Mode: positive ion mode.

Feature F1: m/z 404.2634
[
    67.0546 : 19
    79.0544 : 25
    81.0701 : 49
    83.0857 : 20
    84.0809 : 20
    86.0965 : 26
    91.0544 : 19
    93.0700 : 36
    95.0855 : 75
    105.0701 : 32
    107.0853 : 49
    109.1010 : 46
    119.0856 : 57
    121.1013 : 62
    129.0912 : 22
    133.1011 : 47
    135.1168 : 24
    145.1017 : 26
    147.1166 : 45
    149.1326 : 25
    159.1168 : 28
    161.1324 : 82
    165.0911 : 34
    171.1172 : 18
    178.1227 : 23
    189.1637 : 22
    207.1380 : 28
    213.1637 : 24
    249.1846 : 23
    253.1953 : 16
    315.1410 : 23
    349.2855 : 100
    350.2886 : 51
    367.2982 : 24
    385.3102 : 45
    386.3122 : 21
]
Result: Tentative composition C20H38NO7+. Elutes at 4.8 min.
Peaks: 67.0546 C5H7+ | 79.0544 C6H7+ | 81.0701 C6H9+ | 83.0857 C6H11+ | 91.0544 C7H7+ | 93.0700 C7H9+ | 95.0855 C7H11+ | 105.0701 C8H9+ | 107.0853 C8H11+ | 109.1010 C8H13+ | 119.0856 C9H11+ | 121.1013 C9H13+ | 129.0912 C7H13O2+ | 135.1168 C10H15+ | 145.1017 C11H13+ | 147.1166 C11H15+ | 149.1326 C11H17+ | 159.1168 C12H15+ | 161.1324 C12H17+ | 165.0911 C10H13O2+ | 171.1172 C13H15+ | 178.1227 C11H16NO+ | 189.1637 C14H21+ | 207.1380 C13H19O2+ | 213.1637 C16H21+ | 253.1953 C19H25+

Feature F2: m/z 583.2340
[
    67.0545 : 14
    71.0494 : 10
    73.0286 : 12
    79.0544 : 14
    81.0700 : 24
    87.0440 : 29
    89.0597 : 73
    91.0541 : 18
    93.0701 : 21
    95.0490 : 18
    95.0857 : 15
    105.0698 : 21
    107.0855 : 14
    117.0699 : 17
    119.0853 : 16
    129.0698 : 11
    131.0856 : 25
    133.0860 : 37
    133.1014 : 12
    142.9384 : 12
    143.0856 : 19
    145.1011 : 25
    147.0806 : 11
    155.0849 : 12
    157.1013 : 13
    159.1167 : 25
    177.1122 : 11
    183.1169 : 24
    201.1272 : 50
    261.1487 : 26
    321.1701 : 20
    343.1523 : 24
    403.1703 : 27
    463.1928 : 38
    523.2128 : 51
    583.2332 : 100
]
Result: Tentative composition C26H40NaO13+. This scan alone may not settle the call. Elutes at 4.8 min.
Peaks: 67.0545 C5H7+ | 71.0494 C4H7O+ | 73.0286 C3H5O2+ | 79.0544 C6H7+ | 81.0700 C6H9+ | 87.0440 C4H7O2+ | 89.0597 C4H9O2+ | 91.0541 C7H7+ | 93.0701 C7H9+ | 95.0490 C6H7O+ | 95.0857 C7H11+ | 105.0698 C8H9+ | 107.0855 C8H11+ | 117.0699 C9H9+ | 119.0853 C9H11+ | 129.0698 C10H9+ | 131.0856 C10H11+ | 143.0856 C11H11+ | 145.1011 C11H13+ | 147.0806 C10H11O+ | 155.0849 C12H11+ | 157.1013 C12H13+ | 159.1167 C12H15+ | 177.1122 C8H17O4+ | 183.1169 C14H15+ | 201.1272 C14H17O+ | 261.1487 C16H21O3+ | 321.1701 C18H25O5+ | 343.1523 C18H24NaO5+ | 463.1928 C22H32NaO9+ | 523.2128 C24H36NaO11+ (loss of C2H4O2) | 583.2332 C26H40NaO13+ (precursor)

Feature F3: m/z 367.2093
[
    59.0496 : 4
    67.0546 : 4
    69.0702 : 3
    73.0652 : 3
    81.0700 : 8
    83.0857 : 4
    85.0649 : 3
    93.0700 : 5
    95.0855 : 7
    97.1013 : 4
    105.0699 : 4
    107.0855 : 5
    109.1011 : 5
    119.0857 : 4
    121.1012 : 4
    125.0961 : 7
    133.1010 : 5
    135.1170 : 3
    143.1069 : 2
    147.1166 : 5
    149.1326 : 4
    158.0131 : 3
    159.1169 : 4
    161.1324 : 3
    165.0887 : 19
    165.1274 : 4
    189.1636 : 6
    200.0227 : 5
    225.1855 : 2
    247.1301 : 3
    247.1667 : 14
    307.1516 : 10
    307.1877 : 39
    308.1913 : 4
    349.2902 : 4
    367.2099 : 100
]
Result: Ion C18H32NaO6+, likely [M+Na]+ of C18H32O6; structure open. Elutes at 4.8 min.
Peaks: 59.0496 C3H7O+ | 67.0546 C5H7+ | 69.0702 C5H9+ | 73.0652 C4H9O+ | 81.0700 C6H9+ | 83.0857 C6H11+ | 85.0649 C5H9O+ | 93.0700 C7H9+ | 95.0855 C7H11+ | 97.1013 C7H13+ | 105.0699 C8H9+ | 107.0855 C8H11+ | 109.1011 C8H13+ | 119.0857 C9H11+ | 121.1012 C9H13+ | 125.0961 C8H13O+ | 135.1170 C10H15+ | 143.1069 C8H15O2+ | 147.1166 C11H15+ | 149.1326 C11H17+ | 159.1169 C12H15+ | 161.1324 C12H17+ | 165.0887 C8H14NaO2+ | 165.1274 C11H17O+ | 189.1636 C14H21+ | 225.1855 C14H25O2+ | 247.1301 C13H20NaO3+ | 247.1667 C14H24NaO2+ | 307.1516 C15H24NaO5+ (loss of C3H8O) | 307.1877 C16H28NaO4+ (loss of C2H4O2) | 367.2099 C18H32NaO6+ (precursor)

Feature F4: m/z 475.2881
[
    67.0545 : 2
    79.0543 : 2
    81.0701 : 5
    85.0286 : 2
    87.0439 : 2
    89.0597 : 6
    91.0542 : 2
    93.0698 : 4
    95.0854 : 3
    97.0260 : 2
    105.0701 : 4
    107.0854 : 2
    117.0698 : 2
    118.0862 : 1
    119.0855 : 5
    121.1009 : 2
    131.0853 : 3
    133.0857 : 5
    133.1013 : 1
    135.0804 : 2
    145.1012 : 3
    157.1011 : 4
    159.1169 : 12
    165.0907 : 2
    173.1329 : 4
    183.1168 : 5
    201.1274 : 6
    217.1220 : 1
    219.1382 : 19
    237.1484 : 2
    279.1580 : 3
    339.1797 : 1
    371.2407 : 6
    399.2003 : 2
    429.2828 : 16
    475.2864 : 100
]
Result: Tentative composition C28H43O4S+. This scan alone may not settle the call. Elutes at 4.8 min.
Peaks: 67.0545 C5H7+ | 79.0543 C6H7+ | 81.0701 C6H9+ | 85.0286 C4H5O2+ | 87.0439 C4H7O2+ | 91.0542 C7H7+ | 93.0698 C7H9+ | 95.0854 C7H11+ | 105.0701 C8H9+ | 107.0854 C8H11+ | 117.0698 C9H9+ | 119.0855 C9H11+ | 121.1009 C9H13+ | 131.0853 C10H11+ | 135.0804 C9H11O+ | 145.1012 C11H13+ | 157.1011 C12H13+ | 159.1169 C12H15+ | 165.0907 C10H13O2+ | 173.1329 C13H17+ | 183.1168 C14H15+ | 201.1274 C14H17O+ | 217.1220 C14H17O2+ | 219.1382 C14H19O2+ | 237.1484 C14H21O3+ | 279.1580 C16H23O4+ | 371.2407 C24H35OS+ | 429.2828 C27H41O2S+ (loss of CH2O2) | 475.2864 C28H43O4S+ (precursor)

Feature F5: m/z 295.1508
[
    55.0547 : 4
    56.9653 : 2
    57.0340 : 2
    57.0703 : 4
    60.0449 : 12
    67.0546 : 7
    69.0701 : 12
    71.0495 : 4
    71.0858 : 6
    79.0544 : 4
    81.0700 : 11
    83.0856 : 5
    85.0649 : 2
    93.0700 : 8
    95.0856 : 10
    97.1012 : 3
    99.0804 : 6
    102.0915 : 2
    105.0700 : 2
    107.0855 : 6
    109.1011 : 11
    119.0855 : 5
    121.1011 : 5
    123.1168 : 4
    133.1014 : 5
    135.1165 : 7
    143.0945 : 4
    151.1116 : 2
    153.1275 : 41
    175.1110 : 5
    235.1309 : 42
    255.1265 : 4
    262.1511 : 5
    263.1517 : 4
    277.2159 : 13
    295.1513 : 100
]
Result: Ion C14H24NaO5+, likely [M+Na]+ of C14H24O5; structure open. Elutes at 4.8 min.
Peaks: 55.0547 C4H7+ | 57.0340 C3H5O+ | 57.0703 C4H9+ | 67.0546 C5H7+ | 69.0701 C5H9+ | 71.0495 C4H7O+ | 71.0858 C5H11+ | 79.0544 C6H7+ | 81.0700 C6H9+ | 83.0856 C6H11+ | 85.0649 C5H9O+ | 93.0700 C7H9+ | 95.0856 C7H11+ | 97.1012 C7H13+ | 99.0804 C6H11O+ | 105.0700 C8H9+ | 107.0855 C8H11+ | 109.1011 C8H13+ | 119.0855 C9H11+ | 121.1011 C9H13+ | 123.1168 C9H15+ | 135.1165 C10H15+ | 151.1116 C10H15O+ | 153.1275 C10H17O+ | 175.1110 C12H15O+ | 235.1309 C12H20NaO3+ (loss of C2H4O2) | 295.1513 C14H24NaO5+ (precursor)

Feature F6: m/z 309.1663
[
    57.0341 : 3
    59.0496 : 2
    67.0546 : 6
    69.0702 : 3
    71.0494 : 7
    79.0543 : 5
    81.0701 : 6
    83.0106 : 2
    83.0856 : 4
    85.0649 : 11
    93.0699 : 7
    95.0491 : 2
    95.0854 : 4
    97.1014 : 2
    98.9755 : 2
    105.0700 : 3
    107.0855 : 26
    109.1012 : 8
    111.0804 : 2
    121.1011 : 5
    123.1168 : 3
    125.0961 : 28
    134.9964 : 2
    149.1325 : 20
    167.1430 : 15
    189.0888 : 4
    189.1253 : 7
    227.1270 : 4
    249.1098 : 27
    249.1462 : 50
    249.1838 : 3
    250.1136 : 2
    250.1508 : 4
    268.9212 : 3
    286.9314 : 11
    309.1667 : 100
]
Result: Ion C15H26NaO5+, likely [M+Na]+ of C15H26O5; structure open. Another ion of the same compound would help confirm this. Elutes at 4.8 min.
Peaks: 57.0341 C3H5O+ | 59.0496 C3H7O+ | 67.0546 C5H7+ | 69.0702 C5H9+ | 71.0494 C4H7O+ | 79.0543 C6H7+ | 81.0701 C6H9+ | 83.0106 C2H4NaO2+ | 83.0856 C6H11+ | 85.0649 C5H9O+ | 93.0699 C7H9+ | 95.0491 C6H7O+ | 95.0854 C7H11+ | 97.1014 C7H13+ | 105.0700 C8H9+ | 107.0855 C8H11+ | 109.1012 C8H13+ | 111.0804 C7H11O+ | 121.1011 C9H13+ | 123.1168 C9H15+ | 125.0961 C8H13O+ | 149.1325 C11H17+ | 167.1430 C11H19O+ | 189.0888 C10H14NaO2+ | 189.1253 C11H18NaO+ | 227.1270 C12H19O4+ (loss of C3H7NaO) | 249.1098 C12H18NaO4+ (loss of C3H8O) | 249.1462 C13H22NaO3+ (loss of C2H4O2) | 309.1667 C15H26NaO5+ (precursor)

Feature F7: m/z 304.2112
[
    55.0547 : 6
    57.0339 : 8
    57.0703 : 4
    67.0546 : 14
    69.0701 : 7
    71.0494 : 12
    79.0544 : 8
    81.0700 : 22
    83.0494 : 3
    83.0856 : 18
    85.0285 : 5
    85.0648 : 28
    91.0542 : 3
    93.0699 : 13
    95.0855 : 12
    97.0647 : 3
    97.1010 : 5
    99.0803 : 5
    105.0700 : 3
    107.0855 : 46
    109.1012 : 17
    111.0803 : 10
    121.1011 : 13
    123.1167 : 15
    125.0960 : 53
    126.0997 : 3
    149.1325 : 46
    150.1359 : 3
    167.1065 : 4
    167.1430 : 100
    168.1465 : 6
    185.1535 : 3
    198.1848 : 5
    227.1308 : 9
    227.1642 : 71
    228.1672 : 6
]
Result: Ion C15H30NO5+, likely [M+NH4]+ of C15H26O5; structure open. Elutes at 4.8 min.
Peaks: 55.0547 C4H7+ | 57.0339 C3H5O+ | 57.0703 C4H9+ | 67.0546 C5H7+ | 69.0701 C5H9+ | 71.0494 C4H7O+ | 79.0544 C6H7+ | 81.0700 C6H9+ | 83.0856 C6H11+ | 85.0285 C4H5O2+ | 85.0648 C5H9O+ | 93.0699 C7H9+ | 95.0855 C7H11+ | 97.1010 C7H13+ | 99.0803 C6H11O+ | 107.0855 C8H11+ | 109.1012 C8H13+ | 111.0803 C7H11O+ | 121.1011 C9H13+ | 123.1167 C9H15+ | 125.0960 C8H13O+ | 149.1325 C11H17+ | 167.1430 C11H19O+ | 198.1848 C12H24NO+ | 227.1642 C13H23O3+ (loss of C2H7NO2)

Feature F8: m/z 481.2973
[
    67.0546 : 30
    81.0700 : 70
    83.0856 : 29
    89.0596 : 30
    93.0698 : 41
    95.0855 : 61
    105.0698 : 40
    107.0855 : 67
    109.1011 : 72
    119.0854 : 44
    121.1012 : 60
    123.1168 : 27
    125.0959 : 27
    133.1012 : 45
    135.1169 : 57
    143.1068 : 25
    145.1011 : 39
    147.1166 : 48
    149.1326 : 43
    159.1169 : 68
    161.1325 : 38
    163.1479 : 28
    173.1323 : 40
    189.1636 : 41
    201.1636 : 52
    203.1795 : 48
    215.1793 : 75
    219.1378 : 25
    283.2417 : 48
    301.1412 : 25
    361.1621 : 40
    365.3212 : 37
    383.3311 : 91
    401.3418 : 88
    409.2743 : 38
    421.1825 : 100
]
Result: The ion is C27H45O5S+. Likely class: Steroids and steroid derivatives. Elutes at 4.8 min.
Peaks: 67.0546 C5H7+ | 81.0700 C6H9+ | 83.0856 C6H11+ | 93.0698 C7H9+ | 95.0855 C7H11+ | 105.0698 C8H9+ | 107.0855 C8H11+ | 109.1011 C8H13+ | 119.0854 C9H11+ | 121.1012 C9H13+ | 123.1168 C9H15+ | 125.0959 C8H13O+ | 135.1169 C10H15+ | 143.1068 C8H15O2+ | 145.1011 C11H13+ | 147.1166 C11H15+ | 149.1326 C11H17+ | 159.1169 C12H15+ | 161.1325 C12H17+ | 163.1479 C12H19+ | 173.1323 C13H17+ | 189.1636 C14H21+ | 201.1636 C15H21+ | 203.1795 C15H23+ | 215.1793 C16H23+ | 219.1378 C14H19O2+ | 283.2417 C21H31+ | 383.3311 C27H43O+ (loss of H2O4S) | 401.3418 C27H45O2+ (loss of SO3) | 409.2743 C27H37O3+ (loss of H8O2S)

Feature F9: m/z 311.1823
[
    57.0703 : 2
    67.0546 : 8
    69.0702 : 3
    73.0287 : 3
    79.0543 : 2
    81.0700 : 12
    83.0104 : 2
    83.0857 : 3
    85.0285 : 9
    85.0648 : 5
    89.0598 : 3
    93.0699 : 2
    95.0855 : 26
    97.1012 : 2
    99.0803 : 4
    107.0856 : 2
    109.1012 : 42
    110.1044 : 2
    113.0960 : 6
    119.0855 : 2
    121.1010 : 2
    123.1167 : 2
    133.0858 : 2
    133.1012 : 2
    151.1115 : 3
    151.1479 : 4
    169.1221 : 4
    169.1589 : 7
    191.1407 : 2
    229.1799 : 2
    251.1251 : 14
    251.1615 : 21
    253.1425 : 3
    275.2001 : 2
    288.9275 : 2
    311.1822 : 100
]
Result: Ion C15H28NaO5+, likely [M+Na]+ of C15H28O5; structure open. This scan alone may not settle the call. Elutes at 4.8 min.
Peaks: 57.0703 C4H9+ | 67.0546 C5H7+ | 69.0702 C5H9+ | 73.0287 C3H5O2+ | 79.0543 C6H7+ | 81.0700 C6H9+ | 83.0104 C2H4NaO2+ | 83.0857 C6H11+ | 85.0285 C4H5O2+ | 85.0648 C5H9O+ | 89.0598 C4H9O2+ | 93.0699 C7H9+ | 95.0855 C7H11+ | 99.0803 C6H11O+ | 107.0856 C8H11+ | 109.1012 C8H13+ | 113.0960 C7H13O+ | 121.1010 C9H13+ | 123.1167 C9H15+ | 151.1115 C10H15O+ | 151.1479 C11H19+ | 169.1221 C10H17O2+ | 169.1589 C11H21O+ | 191.1407 C11H20NaO+ | 229.1799 C13H25O3+ (loss of C2H3NaO2) | 251.1251 C12H20NaO4+ (loss of C3H8O) | 251.1615 C13H24NaO3+ (loss of C2H4O2) | 311.1822 C15H28NaO5+ (precursor)

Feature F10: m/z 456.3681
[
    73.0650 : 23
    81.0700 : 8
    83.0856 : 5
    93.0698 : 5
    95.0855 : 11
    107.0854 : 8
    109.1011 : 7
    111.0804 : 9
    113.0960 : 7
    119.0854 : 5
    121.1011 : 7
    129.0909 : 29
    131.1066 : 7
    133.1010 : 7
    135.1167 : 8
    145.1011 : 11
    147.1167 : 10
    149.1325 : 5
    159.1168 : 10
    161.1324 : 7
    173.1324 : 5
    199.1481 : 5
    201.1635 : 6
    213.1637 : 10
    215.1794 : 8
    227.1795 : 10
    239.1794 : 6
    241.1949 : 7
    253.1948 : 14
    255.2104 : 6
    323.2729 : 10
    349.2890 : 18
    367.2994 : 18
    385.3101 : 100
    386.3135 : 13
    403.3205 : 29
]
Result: [M+NH4]+ of C26H46O5; a weak lead is CC(O)C(O)CCC(C)C1CCC2C3C(O)CC4CC(O)CCC4(C)C3CC(O)C12C or something close to it. Likely class: Steroids and steroid derivatives. Elutes at 4.8 min.
Peaks: 73.0650 C4H9O+ | 81.0700 C6H9+ | 83.0856 C6H11+ | 93.0698 C7H9+ | 95.0855 C7H11+ | 107.0854 C8H11+ | 109.1011 C8H13+ | 111.0804 C7H11O+ | 113.0960 C7H13O+ | 119.0854 C9H11+ | 121.1011 C9H13+ | 129.0909 C7H13O2+ | 131.1066 C7H15O2+ | 135.1167 C10H15+ | 145.1011 C11H13+ | 147.1167 C11H15+ | 149.1325 C11H17+ | 159.1168 C12H15+ | 161.1324 C12H17+ | 173.1324 C13H17+ | 199.1481 C15H19+ | 201.1635 C15H21+ | 213.1637 C16H21+ | 215.1794 C16H23+ | 227.1795 C17H23+ | 239.1794 C18H23+ | 241.1949 C18H25+ | 323.2729 C24H35+ | 367.2994 C26H39O+ (loss of H11NO4) | 385.3101 C26H41O2+ (loss of H9NO3) | 403.3205 C26H43O3+ (loss of 2 H2O + NH3)
Structure candidates for C26H46O5 [M+NH4]+, most likely first: 0.22 CC(O)C(O)CCC(C)C1CCC2C3C(O)CC4CC(O)CCC4(C)C3CC(O)C12C | 0.13 CC(CCC(O)CCO)C1CCC2C3C(O)CC4CC(O)CCC4(C)C3CC(O)C12C | 0.65 not listed

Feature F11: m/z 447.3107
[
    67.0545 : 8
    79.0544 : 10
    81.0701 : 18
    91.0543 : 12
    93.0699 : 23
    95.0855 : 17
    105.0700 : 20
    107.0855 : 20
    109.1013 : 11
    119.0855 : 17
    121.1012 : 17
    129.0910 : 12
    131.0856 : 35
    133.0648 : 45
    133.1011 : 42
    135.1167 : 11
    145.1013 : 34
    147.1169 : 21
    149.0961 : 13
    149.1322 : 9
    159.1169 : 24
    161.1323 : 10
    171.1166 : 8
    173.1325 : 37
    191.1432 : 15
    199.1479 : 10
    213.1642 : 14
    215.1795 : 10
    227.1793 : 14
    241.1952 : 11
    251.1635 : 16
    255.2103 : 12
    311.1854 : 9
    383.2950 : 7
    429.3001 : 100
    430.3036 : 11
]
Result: Tentative composition C27H43O5+. Elutes at 4.8 min.
Peaks: 67.0545 C5H7+ | 79.0544 C6H7+ | 81.0701 C6H9+ | 91.0543 C7H7+ | 93.0699 C7H9+ | 95.0855 C7H11+ | 105.0700 C8H9+ | 107.0855 C8H11+ | 109.1013 C8H13+ | 119.0855 C9H11+ | 121.1012 C9H13+ | 129.0910 C7H13O2+ | 131.0856 C10H11+ | 133.0648 C9H9O+ | 135.1167 C10H15+ | 145.1013 C11H13+ | 147.1169 C11H15+ | 149.0961 C10H13O+ | 149.1322 C11H17+ | 159.1169 C12H15+ | 161.1323 C12H17+ | 171.1166 C13H15+ | 173.1325 C13H17+ | 191.1432 C13H19O+ | 199.1479 C15H19+ | 213.1642 C16H21+ | 215.1795 C16H23+ | 227.1793 C17H23+ | 241.1952 C18H25+ | 251.1635 C15H23O3+ | 255.2103 C19H27+ | 311.1854 C17H27O5+ | 383.2950 C26H39O2+ (loss of CH2O2 + H2O) | 429.3001 C27H41O4+ (loss of H2O)

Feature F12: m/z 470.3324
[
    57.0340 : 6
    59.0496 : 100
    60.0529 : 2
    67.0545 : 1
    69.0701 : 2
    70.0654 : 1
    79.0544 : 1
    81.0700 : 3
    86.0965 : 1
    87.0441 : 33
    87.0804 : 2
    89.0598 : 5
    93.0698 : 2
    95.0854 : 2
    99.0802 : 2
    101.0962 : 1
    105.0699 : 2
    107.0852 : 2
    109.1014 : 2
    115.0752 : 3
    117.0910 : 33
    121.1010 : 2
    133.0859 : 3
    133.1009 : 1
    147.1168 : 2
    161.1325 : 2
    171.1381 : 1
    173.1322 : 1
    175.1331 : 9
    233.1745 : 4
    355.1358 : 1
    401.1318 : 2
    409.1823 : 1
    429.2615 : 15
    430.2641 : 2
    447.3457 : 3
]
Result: Tentative composition C22H48NO9+. Elutes at 4.8 min.
Peaks: 57.0340 C3H5O+ | 59.0496 C3H7O+ | 87.0441 C4H7O2+ | 89.0598 C4H9O2+ | 117.0910 C6H13O2+ | 175.1331 C9H19O3+

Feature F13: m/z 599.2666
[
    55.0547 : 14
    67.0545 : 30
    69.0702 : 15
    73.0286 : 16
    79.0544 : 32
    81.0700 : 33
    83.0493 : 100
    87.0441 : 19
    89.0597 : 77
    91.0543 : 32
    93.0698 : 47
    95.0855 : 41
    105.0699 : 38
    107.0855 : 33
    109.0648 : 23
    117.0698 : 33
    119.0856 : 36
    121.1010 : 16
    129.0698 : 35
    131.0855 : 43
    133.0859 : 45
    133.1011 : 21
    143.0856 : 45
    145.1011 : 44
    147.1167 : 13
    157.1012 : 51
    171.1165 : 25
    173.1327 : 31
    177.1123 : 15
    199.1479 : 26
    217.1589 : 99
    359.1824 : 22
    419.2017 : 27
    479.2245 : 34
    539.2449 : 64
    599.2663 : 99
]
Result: Ion C27H44NaO13+, likely [M+Na]+ of C27H44O13; structure open. Another ion of the same compound would help confirm this. Elutes at 4.8 min.
Peaks: 55.0547 C4H7+ | 67.0545 C5H7+ | 69.0702 C5H9+ | 73.0286 C3H5O2+ | 79.0544 C6H7+ | 81.0700 C6H9+ | 83.0493 C5H7O+ | 87.0441 C4H7O2+ | 89.0597 C4H9O2+ | 91.0543 C7H7+ | 93.0698 C7H9+ | 95.0855 C7H11+ | 105.0699 C8H9+ | 107.0855 C8H11+ | 109.0648 C7H9O+ | 117.0698 C9H9+ | 119.0856 C9H11+ | 121.1010 C9H13+ | 129.0698 C10H9+ | 131.0855 C10H11+ | 143.0856 C11H11+ | 145.1011 C11H13+ | 147.1167 C11H15+ | 157.1012 C12H13+ | 171.1165 C13H15+ | 173.1327 C13H17+ | 177.1123 C8H17O4+ | 199.1479 C15H19+ | 217.1589 C15H21O+ | 359.1824 C19H28NaO5+ | 419.2017 C21H32NaO7+ | 479.2245 C23H36NaO9+ | 539.2449 C25H40NaO11+ (loss of C2H4O2) | 599.2663 C27H44NaO13+ (precursor)

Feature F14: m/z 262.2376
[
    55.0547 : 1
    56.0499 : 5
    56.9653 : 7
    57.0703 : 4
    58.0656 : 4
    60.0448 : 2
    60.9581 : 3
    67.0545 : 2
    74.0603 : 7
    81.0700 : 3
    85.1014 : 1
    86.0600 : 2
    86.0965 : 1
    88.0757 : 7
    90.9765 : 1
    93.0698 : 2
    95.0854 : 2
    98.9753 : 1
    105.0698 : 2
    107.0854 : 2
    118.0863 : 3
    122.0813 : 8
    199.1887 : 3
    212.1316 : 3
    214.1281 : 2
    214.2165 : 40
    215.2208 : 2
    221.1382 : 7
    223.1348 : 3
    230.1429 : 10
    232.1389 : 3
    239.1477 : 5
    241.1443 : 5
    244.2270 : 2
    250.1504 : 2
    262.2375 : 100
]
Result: Tentative composition C14H32NO3+. Elutes at 4.8 min.
Peaks: 56.0499 C3H6N+ | 57.0703 C4H9+ | 58.0656 C3H8N+ | 60.0448 C2H6NO+ | 67.0545 C5H7+ | 74.0603 C3H8NO+ | 81.0700 C6H9+ | 86.0600 C4H8NO+ | 88.0757 C4H10NO+ | 93.0698 C7H9+ | 95.0854 C7H11+ | 105.0698 C8H9+ | 107.0854 C8H11+ | 118.0863 C5H12NO2+ | 122.0813 C4H12NO3+ | 214.2165 C13H28NO+ (loss of CH4O2) | 244.2270 C14H30NO2+ (loss of H2O) | 262.2375 C14H32NO3+ (precursor)
Structure candidates for C14H32NO3 [M]+, most likely first: 0.09 CCCCCCCCCC[N+](O)(CCO)CCO (in silico) | 0.03 CCCCCCCCCC[N+](CO)(CO)CCO (in silico) | 0.88 not listed

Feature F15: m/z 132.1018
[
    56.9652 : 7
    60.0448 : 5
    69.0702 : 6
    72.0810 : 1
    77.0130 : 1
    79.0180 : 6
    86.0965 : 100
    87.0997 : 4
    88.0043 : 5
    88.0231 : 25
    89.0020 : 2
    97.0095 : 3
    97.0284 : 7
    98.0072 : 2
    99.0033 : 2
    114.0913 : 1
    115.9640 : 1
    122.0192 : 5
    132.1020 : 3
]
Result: [M+H]+ of C6H13NO2; a weak lead is Leucine, CC(C)CC(N)C(=O)O or something close to it. Likely class: Carboxylic acids and derivatives. Elutes at 4.9 min.
Peaks: 60.0448 C2H6NO+ (loss of C4H8O) | 69.0702 C5H9+ (loss of CH5NO2) | 86.0965 C5H12N+ (loss of CH2O2) | 132.1020 C6H14NO2+ (precursor)
Structure candidates for C6H13NO2 [M+H]+, most likely first: 0.50 Leucine, CC(C)CC(N)C(=O)O | 0.08 Isoleucine, CCC(C)C(N)C(=O)O | 0.03 Norleucine, CCCCC(N)C(=O)O | 0.39 not listed

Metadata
Species: Homo sapiens
MS platform: Q Exactive
Study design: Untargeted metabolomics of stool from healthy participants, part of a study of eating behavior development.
Material: stool
Clinical group: healthy
Extract: ethanol-water (9:1)
Method: C18 RP-UHPLC, Q Exactive, positive mode
Project: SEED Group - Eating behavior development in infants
Keywords: Metabolomics
